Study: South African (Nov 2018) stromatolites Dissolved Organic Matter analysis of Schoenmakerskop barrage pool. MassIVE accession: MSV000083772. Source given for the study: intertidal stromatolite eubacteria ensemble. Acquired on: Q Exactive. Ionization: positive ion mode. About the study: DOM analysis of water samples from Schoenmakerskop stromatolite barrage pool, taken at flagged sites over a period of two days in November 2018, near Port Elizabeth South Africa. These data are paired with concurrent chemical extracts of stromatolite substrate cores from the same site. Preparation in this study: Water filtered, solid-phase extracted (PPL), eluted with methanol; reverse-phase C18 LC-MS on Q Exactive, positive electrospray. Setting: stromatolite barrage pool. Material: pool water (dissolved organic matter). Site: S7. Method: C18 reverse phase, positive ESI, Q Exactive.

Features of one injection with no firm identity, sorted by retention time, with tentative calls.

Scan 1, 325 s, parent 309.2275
117.0911 (1.00) <C6H13O2+>
85.0649 (0.47) <C5H9O+>
267.0172 (0.37)
249.9904 (0.24)
175.1330 (0.17) <C9H19O3+>
167.1068 (0.14) <C10H15O2+>
291.1234 (0.13)
291.1594 (0.12)
151.0754 (0.10) <C9H11O2+>
109.0649 (0.10) <C7H9O+>
99.0441 (0.09) <C5H7O2+>
245.1163 (0.09)
107.0856 (0.09) <C8H11+>
81.0701 (0.09) <C6H9+>
105.0699 (0.09) <C8H9+>
121.1012 (0.09)
193.0856 (0.09)
249.1117 (0.09)
119.0855 (0.09) <C9H11+>
95.0856 (0.09) <C7H11+>
203.1064 (0.08)
135.0804 (0.08)
Annotation: Tentatively PPG (5), CC(O)COC(C)COC(C)COC(C)COC(C)CO or a related isomer (C15H32O6, [M+H]+). Estimated probability 0.67.
Structure candidates for C15H32O6 [M+H]+, most likely first: PPG (5), CC(O)COC(C)COC(C)COC(C)COC(C)CO: 0.25; CC(O)COCC(C)OC(C)COCC(C)OC(C)CO: 0.03; something else: 0.72

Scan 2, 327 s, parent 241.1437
205.1224 (1.00) <C13H17O2+ (2 H2O lost)>
223.1329 (0.99) <C13H19O3+ (H2O lost)>
107.0856 (0.95) <C8H11+>
163.1118 (0.90) <C11H15O+ (C2H6O3 lost)>
125.0961 (0.80) <C8H13O+>
181.1222 (0.78) <C11H17O2+ (C2H4O2 lost)>
173.1285 (0.76)
114.0914 (0.73)
177.1274 (0.64) <C12H17O+ (CH2O2 + H2O lost)>
121.1012 (0.60)
159.1169 (0.55) <C12H15+ (CH6O4 lost)>
241.1432 (0.53) <precursor>
123.0804 (0.52)
131.1179 (0.52)
119.0855 (0.48) <C9H11+>
109.1013 (0.46) <C8H13+>
165.0910 (0.46) <C10H13O2+ (C3H8O2 lost)>
95.0856 (0.37) <C7H11+>
145.1012 (0.37)
181.0861 (0.35) <C10H13O3+ (C3H8O lost)>
135.1168 (0.32) <C10H15+>
135.0804 (0.32)
Annotation: C13H21O4+; most likely C13H20O4 as [M+H]+. No structure assigned. Estimated probability 0.84.

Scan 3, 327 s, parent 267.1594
249.1487 (1.00) <C15H21O3+ (H2O lost)>
267.1585 (0.79) <precursor>
209.1172 (0.75) <C12H17O3+ (C3H6O lost)>
124.0758 (0.70)
231.1378 (0.49) <C15H19O2+ (2 H2O lost)>
189.1274 (0.43) <C13H17O+ (C2H6O3 lost)>
99.0441 (0.41) <C5H7O2+>
249.1128 (0.33)
151.0755 (0.31) <C9H11O2+>
191.1066 (0.31) <C12H15O2+ (C3H8O2 lost)>
149.0962 (0.30) <C10H13O+>
123.0805 (0.30)
207.1377 (0.28) <C13H19O2+ (C2H4O2 lost)>
193.0858 (0.27) <C11H13O3+ (C4H10O lost)>
93.0700 (0.24) <C7H9+>
119.0856 (0.24) <C9H11+>
121.1012 (0.24)
107.0856 (0.24) <C8H11+>
221.1169 (0.23) <C13H17O3+ (C2H6O lost)>
161.0962 (0.23) <C11H13O+>
145.1012 (0.22)
105.0700 (0.22) <C8H9+>
Annotation: C15H23O4+; most likely C15H22O4 as [M+H]+. No structure assigned. Estimated probability 0.76.

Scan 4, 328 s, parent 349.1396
306.1212 (1.00) <C15H18N2O5+•>
291.0974 (0.56) <C14H15N2O5+ (C3H6O lost)>
273.0872 (0.50) <C14H13N2O4+ (C3H8O2 lost)>
307.1288 (0.42) <C15H19N2O5+ (C2H2O lost)>
245.0929 (0.32) <C13H13N2O3+>
260.1154 (0.30) <C14H16N2O3+•>
247.1075 (0.26) <C13H15N2O3+>
289.1174 (0.20) <C15H17N2O4+ (C2H4O2 lost)>
281.1498 (0.19)
261.1231 (0.17) <C14H17N2O3+ (C3H4O3 lost)>
331.1560 (0.16)
151.0755 (0.15) <C9H11O2+>
208.0605 (0.13) <C10H10NO4+>
331.1922 (0.13)
285.1492 (0.13)
109.0648 (0.12) <C7H9O+>
107.0856 (0.12) <C8H11+>
123.0804 (0.11)
331.1220 (0.10)
95.0492 (0.10) <C6H7O+>
163.1118 (0.09) <C11H15O+>
313.1446 (0.09)
Annotation: Tentative composition C17H21N2O6+. Estimated probability 0.79.

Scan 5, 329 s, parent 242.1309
168.0574 (1.00) <C9H11ClN+ (C4H10O lost)>
186.0493 (0.76)
186.0678 (0.34) <C9H13ClNO+ (C4H8 lost)>
168.0390 (0.33)
164.1068 (0.21) <C10H14NO+ (C3H7Cl lost)>
169.0228 (0.17)
242.1311 (0.15) <precursor>
131.0730 (0.14)
210.1124 (0.11)
165.0910 (0.09)
179.1066 (0.08)
225.1127 (0.06)
207.1018 (0.06)
192.1017 (0.06)
141.0280 (0.05)
161.0963 (0.05)
Annotation: [M+H]+ of C13H20ClNO; best candidate, uncertain: threo-Dihydrobupropion, CC(NC(C)(C)C)C(O)c1cccc(Cl)c1. Estimated probability 0.65.
Structure candidates for C13H20ClNO [M+H]+, most likely first: threo-Dihydrobupropion, CC(NC(C)(C)C)C(O)c1cccc(Cl)c1: 0.65; something else: 0.35

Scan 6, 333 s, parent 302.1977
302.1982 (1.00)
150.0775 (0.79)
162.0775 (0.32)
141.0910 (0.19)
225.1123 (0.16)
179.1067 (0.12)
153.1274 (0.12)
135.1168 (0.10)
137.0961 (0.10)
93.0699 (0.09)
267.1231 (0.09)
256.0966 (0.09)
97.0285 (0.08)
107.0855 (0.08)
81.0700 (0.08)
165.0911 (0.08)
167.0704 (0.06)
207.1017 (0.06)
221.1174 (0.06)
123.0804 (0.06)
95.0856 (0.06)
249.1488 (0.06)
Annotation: Small ions: 162.0775 C7H8N5+, 153.1274 C10H17O+, 150.0775 C6H8N5+, 141.0910 C8H13O2+, 137.0961 C9H13O+, 135.1168 C10H15+, 107.0855 C8H11+, 97.0285 C5H5O2+, 95.0856 C7H11+, 93.0699 C7H9+, 81.0700 C6H9+.

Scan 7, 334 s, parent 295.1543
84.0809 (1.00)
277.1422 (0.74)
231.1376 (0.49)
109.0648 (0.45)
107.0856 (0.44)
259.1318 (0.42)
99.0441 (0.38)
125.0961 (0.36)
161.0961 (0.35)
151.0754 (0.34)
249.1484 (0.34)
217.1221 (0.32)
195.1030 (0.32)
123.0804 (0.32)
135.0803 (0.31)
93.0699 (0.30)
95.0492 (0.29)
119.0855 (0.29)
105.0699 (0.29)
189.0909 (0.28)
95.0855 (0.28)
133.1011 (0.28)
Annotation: Neutral losses: 2 H2O to 259.1318, CH2O2 to 249.1484, CH2O2 + H2O to 231.1376. Small ions: 151.0754 C9H11O2+, 125.0961 C8H13O+, 119.0855 C9H11+, 109.0648 C7H9O+, 107.0856 C8H11+, 105.0699 C8H9+, 99.0441 C5H7O2+, 95.0855 C7H11+, 95.0492 C6H7O+, 93.0699 C7H9+, 84.0809 C5H10N+.

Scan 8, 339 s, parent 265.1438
205.0431 (1.00)
265.1432 (0.58) <precursor>
247.0539 (0.43)
247.1327 (0.33) <C15H19O3+ (H2O lost)>
205.1221 (0.25) <C13H17O2+ (C2H4O2 lost)>
159.1169 (0.22) <C12H15+>
201.1273 (0.20) <C14H17O+ (CH2O2 + H2O lost)>
219.1376 (0.19) <C14H19O2+ (CH2O2 lost)>
119.0856 (0.19) <C9H11+>
187.1117 (0.19) <C13H15O+ (C2H6O3 lost)>
229.1222 (0.17) <C15H17O2+ (2 H2O lost)>
145.1012 (0.16)
107.0856 (0.16) <C8H11+>
161.0961 (0.16) <C11H13O+>
207.1017 (0.16) <C12H15O3+ (C3H6O lost)>
223.1326 (0.14) <C13H19O3+ (C2H2O lost)>
219.1010 (0.13) <C13H15O3+ (C2H6O lost)>
163.0753 (0.12) <C10H11O2+>
177.0477 (0.12)
97.0285 (0.12) <C5H5O2+>
173.0964 (0.12) <C12H13O+ (C3H8O3 lost)>
149.0962 (0.12) <C10H13O+>
Annotation: The ion is C15H21O4+. Estimated probability 1.00.

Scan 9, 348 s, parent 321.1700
321.1682 (1.00) <precursor>
303.1602 (0.46)
289.1543 (0.37)
109.0649 (0.30) <C7H9O+>
219.1378 (0.27) <C14H19O2+>
107.0856 (0.26) <C8H11+>
99.0441 (0.25) <C5H7O2+>
95.0855 (0.23) <C7H11+>
261.1490 (0.23) <C16H21O3+ (C2H4O2 lost)>
303.1272 (0.23)
151.0755 (0.22) <C9H11O2+>
285.1492 (0.22) <C18H21O3+ (2 H2O lost)>
95.0492 (0.21) <C6H7O+>
161.0962 (0.21) <C11H13O+>
119.0855 (0.21) <C9H11+>
243.1371 (0.20) <C16H19O2+ (C2H6O3 lost)>
145.1011 (0.20)
135.0805 (0.19)
123.0804 (0.19)
257.1259 (0.19)
133.1012 (0.19)
149.0961 (0.18) <C10H13O+>
Annotation: C18H25O5+; most likely C18H24O5 as [M+H]+. No structure assigned. Estimated probability 0.81.

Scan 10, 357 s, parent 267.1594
249.1121 (1.00)
249.1485 (0.54) <C15H21O3+ (H2O lost)>
267.1585 (0.37) <precursor>
189.1274 (0.37) <C13H17O+ (C2H6O3 lost)>
109.1012 (0.35) <C8H13+>
231.1379 (0.34) <C15H19O2+ (2 H2O lost)>
119.0855 (0.33) <C9H11+>
107.0856 (0.31) <C8H11+>
145.1012 (0.30)
221.1173 (0.29) <C13H17O3+ (C2H6O lost)>
161.0961 (0.29) <C11H13O+>
105.0699 (0.26) <C8H9+>
109.0648 (0.26) <C7H9O+>
95.0492 (0.25) <C6H7O+>
93.0699 (0.25) <C7H9+>
207.1017 (0.24) <C12H15O3+ (C3H8O lost)>
121.1012 (0.24)
165.0910 (0.23) <C10H13O2+>
133.1011 (0.23)
123.0804 (0.23)
175.1118 (0.23) <C12H15O+ (C3H8O3 lost)>
203.1066 (0.22) <C13H15O2+ (C2H8O2 lost)>
Annotation: The ion is C15H23O4+. Estimated probability 1.00.
Structure candidates, most likely first: CC1=COC2OC3(C)CCC4C(C)CCC1C24OO3 as [M+H]+: 0.07; Dihydroartemisinin, CC1CCC2C(C)C(O)OC3OC4(C)CCC1C32OO4 as [M+H-H2O]+: 0.06; something else: 0.87

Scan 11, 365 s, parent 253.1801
235.1329 (1.00)
207.1380 (0.94) <C13H19O2+ (C2H6O lost)>
217.1224 (0.51)
193.1223 (0.31) <C12H17O2+ (C3H8O lost)>
97.0648 (0.28) <C6H9O+>
189.1274 (0.27) <C13H17O+ (C2H8O2 lost)>
111.0804 (0.25) <C7H11O+>
125.0961 (0.23) <C8H13O+>
151.1117 (0.17) <C10H15O+>
151.0754 (0.16) <C9H11O2+>
123.0804 (0.15)
93.0699 (0.14) <C7H9+>
95.0855 (0.13) <C7H11+>
175.1118 (0.12) <C12H15O+ (C3H10O2 lost)>
107.0855 (0.11) <C8H11+>
85.0649 (0.11) <C5H9O+>
133.1011 (0.11)
199.1117 (0.10)
119.0855 (0.09) <C9H11+>
139.0752 (0.09) <C8H11O2+>
109.0648 (0.09) <C7H9O+>
235.1670 (0.09)
Annotation: C15H25O3+; most likely C15H24O3 as [M+H]+. No structure assigned. Estimated probability 0.80.

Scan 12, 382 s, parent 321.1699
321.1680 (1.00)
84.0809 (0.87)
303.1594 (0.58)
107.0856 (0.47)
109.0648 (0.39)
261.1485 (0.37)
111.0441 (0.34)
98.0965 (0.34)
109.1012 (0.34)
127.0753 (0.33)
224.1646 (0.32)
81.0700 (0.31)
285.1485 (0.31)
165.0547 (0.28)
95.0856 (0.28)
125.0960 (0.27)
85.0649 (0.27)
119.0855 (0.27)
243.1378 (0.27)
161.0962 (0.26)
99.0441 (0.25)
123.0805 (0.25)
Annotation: Neutral losses: H2O to 303.1594, 2 H2O to 285.1485, C2H4O2 to 261.1485. Small ions: 127.0753 C7H11O2+, 125.0960 C8H13O+, 119.0855 C9H11+, 111.0441 C6H7O2+, 109.1012 C8H13+, 109.0648 C7H9O+, 107.0856 C8H11+, 99.0441 C5H7O2+, 98.0965 C6H12N+, 95.0856 C7H11+, 85.0649 C5H9O+, 84.0809 C5H10N+, 81.0700 C6H9+.

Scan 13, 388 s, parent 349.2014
299.1026 (1.00)
121.1011 (0.58)
349.2005 (0.58) <precursor>
227.1194 (0.33)
331.1542 (0.29)
331.1909 (0.28) <C20H27O4+ (H2O lost)>
107.0855 (0.23) <C8H11+>
95.0491 (0.21) <C6H7O+>
109.0648 (0.21) <C7H9O+>
313.1798 (0.20) <C20H25O3+ (2 H2O lost)>
119.0856 (0.18) <C9H11+>
93.0699 (0.18) <C7H9+>
123.0804 (0.18)
135.0804 (0.18)
145.1011 (0.18)
161.0961 (0.17) <C11H13O+>
303.1590 (0.17) <C18H23O4+ (C2H6O lost)>
95.0856 (0.17) <C7H11+>
133.1012 (0.17)
285.1490 (0.16) <C18H21O3+ (C2H8O2 lost)>
105.0699 (0.16) <C8H9+>
151.0755 (0.16) <C9H11O2+>
Annotation: C20H29O5+; most likely C20H28O5 as [M+H]+. No structure assigned. Estimated probability 0.84.

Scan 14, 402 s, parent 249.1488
249.1472 (1.00) <precursor>
207.1379 (0.17) <C13H19O2+ (C2H2O lost)>
203.0701 (0.14)
123.0440 (0.14) <C7H7O2+>
231.1378 (0.10) <C15H19O2+ (H2O lost)>
213.1273 (0.06) <C15H17O+ (2 H2O lost)>
193.0858 (0.06) <C11H13O3+ (C4H8 lost)>
95.0492 (0.06) <C6H7O+>
189.1273 (0.06) <C13H17O+ (C2H4O2 lost)>
107.0855 (0.05) <C8H11+>
203.1061 (0.05) <C13H15O2+ (C2H6O lost)>
119.0855 (0.05) <C9H11+>
145.1011 (0.04)
147.0804 (0.04) <C10H11O+>
175.0752 (0.04) <C11H11O2+ (C4H10O lost)>
111.0440 (0.04) <C6H7O2+>
191.1066 (0.04) <C12H15O2+ (C3H6O lost)>
105.0699 (0.04) <C8H9+>
203.1430 (0.04) <C14H19O+ (CH2O2 lost)>
185.1325 (0.04) <C14H17+ (CH2O2 + H2O lost)>
161.0961 (0.04) <C11H13O+ (C4H8O2 lost)>
93.0699 (0.03) <C7H9+>
Annotation: C15H21O3+; most likely C15H20O3 as [M+H]+. No structure assigned. Estimated probability 0.84.

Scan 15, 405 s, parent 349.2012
349.2002 (1.00) <precursor>
331.1909 (0.42) <C20H27O4+ (H2O lost)>
331.1540 (0.34)
203.1065 (0.31) <C13H15O2+>
107.0856 (0.30) <C8H11+>
95.0492 (0.26) <C6H7O+>
93.0700 (0.25) <C7H9+>
119.0856 (0.25) <C9H11+>
109.1013 (0.25) <C8H13+>
313.1800 (0.24) <C20H25O3+ (2 H2O lost)>
109.0648 (0.24) <C7H9O+>
145.1012 (0.24)
133.1013 (0.24)
135.0804 (0.24)
161.0962 (0.23) <C11H13O+>
95.0856 (0.22) <C7H11+>
149.0962 (0.22) <C10H13O+>
163.1118 (0.22) <C11H15O+>
121.1012 (0.21)
125.0962 (0.21) <C8H13O+>
313.1434 (0.21)
81.0701 (0.21) <C6H9+>
Annotation: C20H29O5+; most likely C20H28O5 as [M+H]+. No structure assigned. Estimated probability 0.83.

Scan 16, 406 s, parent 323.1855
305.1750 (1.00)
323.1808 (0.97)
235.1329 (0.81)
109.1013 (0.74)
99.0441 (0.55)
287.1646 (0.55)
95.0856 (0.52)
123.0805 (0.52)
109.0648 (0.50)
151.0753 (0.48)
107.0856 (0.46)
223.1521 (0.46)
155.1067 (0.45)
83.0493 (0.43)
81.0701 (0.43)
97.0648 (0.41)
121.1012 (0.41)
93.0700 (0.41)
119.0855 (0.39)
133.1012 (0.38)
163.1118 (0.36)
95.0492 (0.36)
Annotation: Neutral losses: H2O to 305.1750, 2 H2O to 287.1646. Small ions: 163.1118 C11H15O+, 155.1067 C9H15O2+, 119.0855 C9H11+, 109.1013 C8H13+, 109.0648 C7H9O+, 107.0856 C8H11+, 99.0441 C5H7O2+, 97.0648 C6H9O+, 95.0856 C7H11+, 95.0492 C6H7O+, 93.0700 C7H9+, 83.0493 C5H7O+, 81.0701 C6H9+.

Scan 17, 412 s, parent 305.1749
305.1749 (1.00) <precursor>
158.0601 (0.41)
287.1653 (0.29)
263.1641 (0.23) <C16H23O3+ (C2H2O lost)>
245.1536 (0.20) <C16H21O2+ (C2H4O2 lost)>
227.1430 (0.17) <C16H19O+ (C2H6O3 lost)>
95.0855 (0.14) <C7H11+>
189.0910 (0.14) <C12H13O2+>
151.0754 (0.13) <C9H11O2+>
269.1537 (0.13) <C18H21O2+ (2 H2O lost)>
161.0962 (0.13) <C11H13O+>
107.0855 (0.12) <C8H11+>
231.1008 (0.12) <C14H15O3+ (C4H10O lost)>
109.0648 (0.11) <C7H9O+>
109.1012 (0.11) <C8H13+>
145.1012 (0.10)
119.0855 (0.10) <C9H11+>
81.0700 (0.10) <C6H9+>
189.1273 (0.10) <C13H17O+>
137.0597 (0.10) <C8H9O2+>
165.0911 (0.10) <C10H13O2+>
133.1011 (0.09)
Annotation: The ion is C18H25O4+. This scan alone may not settle the call. Estimated probability 0.98.

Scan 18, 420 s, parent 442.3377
117.0910 (1.00) <C6H13O2+>
175.1329 (0.39) <C9H19O3+>
233.1748 (0.12) <C12H25O4+>
425.3108 (0.11) <C21H45O8+ (NH3 lost)>
115.0754 (0.08) <C6H11O2+>
251.1854 (0.05) <C12H27O5+>
99.0805 (0.04) <C6H11O+>
Annotation: [M+NH4]+ of C21H44O8; probably PPG (7), CC(O)COC(C)COC(C)COC(C)COC(C)COC(C)COC(C)CO or a near isomer. Likely class: Organooxygen compounds. Estimated probability 0.79.
Structure candidates for C21H44O8 [M+NH4]+, most likely first: PPG (7), CC(O)COC(C)COC(C)COC(C)COC(C)COC(C)COC(C)CO: 0.43; OCCCOCCCOCCCOCCCOCCCOCCCOCCCO: 0.10; CC(O)COCC(C)OCC(C)OCC(C)OCC(C)OCC(C)OCC(C)O: 0.07; something else: 0.40

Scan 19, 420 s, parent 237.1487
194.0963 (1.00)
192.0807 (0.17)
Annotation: The ion is C14H21O3+. This scan alone may not settle the call. Much of the strong signal is not assigned to this ion.

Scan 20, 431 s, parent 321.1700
321.1686 (1.00) <precursor>
303.1591 (0.61) <C18H23O4+ (H2O lost)>
107.0855 (0.60) <C8H11+>
303.1956 (0.40)
125.0961 (0.40) <C8H13O+>
109.1012 (0.38) <C8H13+>
95.0855 (0.35) <C7H11+>
261.1484 (0.35) <C16H21O3+ (C2H4O2 lost)>
93.0699 (0.33) <C7H9+>
119.0855 (0.32) <C9H11+>
121.1011 (0.31)
81.0700 (0.29) <C6H9+>
99.0441 (0.29) <C5H7O2+>
109.0648 (0.28) <C7H9O+>
145.1012 (0.28)
133.1011 (0.27)
151.0754 (0.26) <C9H11O2+>
285.1485 (0.26) <C18H21O3+ (2 H2O lost)>
161.0961 (0.25) <C11H13O+>
159.1168 (0.25) <C12H15+>
123.0805 (0.25)
111.0441 (0.24) <C6H7O2+>
Annotation: Tentative composition C18H25O5+. Estimated probability 0.82.

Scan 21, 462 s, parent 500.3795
117.0910 (1.00) <C6H13O2+>
175.1330 (0.42) <C9H19O3+>
233.1747 (0.14) <C12H25O4+>
115.0754 (0.08) <C6H11O2+>
483.3527 (0.06) <C24H51O9+ (NH3 lost)>
99.0805 (0.05) <C6H11O+>
Annotation: [M+NH4]+ of C24H50O9, probably PPG (8), CC(O)COC(C)COC(C)COC(C)COC(C)COC(C)COC(C)COC(C)CO. Likely class: Organooxygen compounds. Estimated probability 0.74.
Structure candidates for C24H50O9 [M+NH4]+, most likely first: PPG (8), CC(O)COC(C)COC(C)COC(C)COC(C)COC(C)COC(C)COC(C)CO: 0.74; OCCCOCCCOCCCOCCCOCCCOCCCOCCCOCCCO: 0.05; CC(O)COC(C)COC(C)COC(C)COCC(C)OCC(C)OCC(C)OCC(C)O: 0.04; something else: 0.17

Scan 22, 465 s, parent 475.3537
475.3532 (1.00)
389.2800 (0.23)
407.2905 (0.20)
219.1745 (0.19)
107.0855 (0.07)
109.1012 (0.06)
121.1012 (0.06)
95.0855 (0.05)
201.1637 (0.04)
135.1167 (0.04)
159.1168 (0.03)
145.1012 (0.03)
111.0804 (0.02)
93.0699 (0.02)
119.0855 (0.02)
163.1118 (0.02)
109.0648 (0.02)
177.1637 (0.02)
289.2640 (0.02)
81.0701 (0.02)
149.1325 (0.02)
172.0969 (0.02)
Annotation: Neutral losses: C5H8 to 407.2905. Ranked ion formulas (unconfirmed): C28H47N2O4+ 0.79. If right, neutral C28H46N2O4, [M+H]+. Under C28H47N2O4+: fragments: 407.2905 C23H39N2O4+, 389.2800 C23H37N2O3+, 289.2640 C19H33N2+, 219.1745 C15H23O+, 201.1637 C15H21+, 177.1637 C13H21+, 172.0969 C8H14NO3+, 163.1118 C11H15O+, 159.1168 C12H15+, 149.1325 C11H17+, 135.1167 C10H15+, 119.0855 C9H11+, 111.0804 C7H11O+, 109.1012 C8H13+, 109.0648 C7H9O+, 107.0855 C8H11+, 95.0855 C7H11+, 93.0699 C7H9+, 81.0701 C6H9+.
